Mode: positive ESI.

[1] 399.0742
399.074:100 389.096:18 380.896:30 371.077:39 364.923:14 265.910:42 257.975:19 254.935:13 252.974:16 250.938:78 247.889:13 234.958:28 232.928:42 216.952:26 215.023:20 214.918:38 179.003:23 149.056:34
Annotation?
Losses from the precursor: CO to 371.077. It comes off at 0.2 min.

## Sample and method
Organism: Homo sapiens
Mass spectrometer: maXis
Clinical group: healthy
Material: skin
Title: DrugMetabolism
Repository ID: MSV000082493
